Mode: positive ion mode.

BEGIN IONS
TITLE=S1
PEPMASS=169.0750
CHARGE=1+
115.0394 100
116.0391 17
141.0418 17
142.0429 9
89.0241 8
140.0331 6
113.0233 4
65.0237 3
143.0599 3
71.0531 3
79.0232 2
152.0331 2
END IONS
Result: Composition C11H9N2+; not identified further. A better scan would help confirm this. Elutes at 1.1 min.

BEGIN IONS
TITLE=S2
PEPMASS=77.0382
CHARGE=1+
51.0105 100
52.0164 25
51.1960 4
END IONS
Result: Ion formula probably C6H5+. May be an in-source fragment. Much of the strong signal is not assigned to this ion. Elutes at 1.1 min.

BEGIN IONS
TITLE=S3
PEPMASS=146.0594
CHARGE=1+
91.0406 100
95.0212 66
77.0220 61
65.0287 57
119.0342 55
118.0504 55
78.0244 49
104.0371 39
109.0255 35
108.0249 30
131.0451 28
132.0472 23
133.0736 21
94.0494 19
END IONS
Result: Ion formula probably C9H8NO+. A better scan would help confirm this. Elutes at 1.1 min.

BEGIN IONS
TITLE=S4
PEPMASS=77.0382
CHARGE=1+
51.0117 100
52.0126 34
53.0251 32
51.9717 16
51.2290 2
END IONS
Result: Ion formula probably C6H5+. Much of the strong signal is not assigned to this ion. Elutes at 1.1 min.

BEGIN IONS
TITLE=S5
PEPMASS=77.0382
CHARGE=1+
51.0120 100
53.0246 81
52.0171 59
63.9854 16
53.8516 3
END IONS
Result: Ion formula probably C6H5+. Much of the strong signal is not assigned to this ion. Elutes at 1.1 min.

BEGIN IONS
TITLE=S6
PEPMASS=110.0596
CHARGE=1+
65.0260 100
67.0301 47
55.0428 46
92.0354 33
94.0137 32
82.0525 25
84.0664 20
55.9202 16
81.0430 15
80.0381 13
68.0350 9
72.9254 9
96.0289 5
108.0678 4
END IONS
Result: Composition C6H8NO+; not identified further. A better scan would help confirm this. Elutes at 1.1 min.

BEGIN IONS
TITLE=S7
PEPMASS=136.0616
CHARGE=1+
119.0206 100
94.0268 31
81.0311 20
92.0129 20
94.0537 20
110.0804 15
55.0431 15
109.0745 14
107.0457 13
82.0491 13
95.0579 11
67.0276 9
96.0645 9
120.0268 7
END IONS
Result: Ion formula probably C5H6N5+. Elutes at 1.2 min.

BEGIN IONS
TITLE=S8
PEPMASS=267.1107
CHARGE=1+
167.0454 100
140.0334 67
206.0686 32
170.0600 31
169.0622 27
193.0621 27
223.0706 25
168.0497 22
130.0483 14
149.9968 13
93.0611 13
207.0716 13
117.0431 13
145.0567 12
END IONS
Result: Ion formula probably C16H15N2O2+. A better scan would help confirm this. Much of the strong signal is not assigned to this ion. Elutes at 1.2 min.

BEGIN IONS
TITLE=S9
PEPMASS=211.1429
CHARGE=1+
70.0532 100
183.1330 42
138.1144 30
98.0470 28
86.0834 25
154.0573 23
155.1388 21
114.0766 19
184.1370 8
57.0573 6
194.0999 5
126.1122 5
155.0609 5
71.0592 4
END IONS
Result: C11H19N2O2+; most likely C11H18N2O2 as [M+H]+. No structure assigned. A better scan would help confirm this. Elutes at 1.2 min.

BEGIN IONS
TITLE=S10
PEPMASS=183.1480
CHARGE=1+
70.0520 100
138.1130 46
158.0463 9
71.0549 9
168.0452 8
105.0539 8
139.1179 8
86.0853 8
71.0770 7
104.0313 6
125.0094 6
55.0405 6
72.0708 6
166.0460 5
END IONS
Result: C10H19N2O+; most likely C10H18N2O as [M+H]+. No structure assigned. Class: Carboxylic acids and derivatives. A better scan would help confirm this. Elutes at 1.2 min.

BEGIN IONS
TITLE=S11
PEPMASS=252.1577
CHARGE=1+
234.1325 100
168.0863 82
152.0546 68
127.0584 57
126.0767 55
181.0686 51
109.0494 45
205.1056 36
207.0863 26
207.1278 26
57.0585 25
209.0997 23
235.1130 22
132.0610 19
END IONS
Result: Composition C14H22NO3+; not identified further. A better scan would help confirm this. Much of the strong signal is not assigned to this ion. Elutes at 1.2 min.

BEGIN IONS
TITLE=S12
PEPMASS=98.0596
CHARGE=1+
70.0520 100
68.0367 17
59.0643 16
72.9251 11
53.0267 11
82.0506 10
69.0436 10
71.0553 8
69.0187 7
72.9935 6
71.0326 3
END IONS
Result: Ion formula probably C5H8NO+. A better scan would help confirm this. Elutes at 1.2 min.

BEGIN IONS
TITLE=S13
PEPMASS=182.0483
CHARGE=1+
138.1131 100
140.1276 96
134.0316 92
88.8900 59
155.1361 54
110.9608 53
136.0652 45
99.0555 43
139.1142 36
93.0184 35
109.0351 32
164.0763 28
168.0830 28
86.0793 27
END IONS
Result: Composition C6H8N5S+; not identified further. A better scan would help confirm this. Elutes at 1.3 min.

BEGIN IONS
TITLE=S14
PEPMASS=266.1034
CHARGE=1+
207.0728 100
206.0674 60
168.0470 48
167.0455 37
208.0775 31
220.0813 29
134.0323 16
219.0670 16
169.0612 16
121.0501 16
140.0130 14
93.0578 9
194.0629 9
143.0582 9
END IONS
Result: Ion formula probably C11H16N5OS+. A better scan would help confirm this. Elutes at 1.3 min.

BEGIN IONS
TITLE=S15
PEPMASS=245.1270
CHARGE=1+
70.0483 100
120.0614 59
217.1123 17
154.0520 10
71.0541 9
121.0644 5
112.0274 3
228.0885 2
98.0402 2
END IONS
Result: Composition C14H17N2O2+; not identified further. A better scan would help confirm this. Elutes at 1.3 min.

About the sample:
Sample origin: Antarctic bacteria
MS platform: Agilent QTOF
Preparation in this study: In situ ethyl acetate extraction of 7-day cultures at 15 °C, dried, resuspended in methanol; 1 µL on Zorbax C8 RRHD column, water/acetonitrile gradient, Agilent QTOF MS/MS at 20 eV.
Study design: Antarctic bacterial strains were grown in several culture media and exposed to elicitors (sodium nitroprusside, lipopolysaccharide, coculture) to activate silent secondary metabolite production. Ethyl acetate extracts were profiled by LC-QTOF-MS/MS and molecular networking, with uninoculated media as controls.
Treatment: sodium nitroprusside (SNP)
Medium: IMA
Dataset: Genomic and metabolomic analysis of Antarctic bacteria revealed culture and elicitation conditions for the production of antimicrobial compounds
Tags: Metabolome, Antarctic, Bacteria
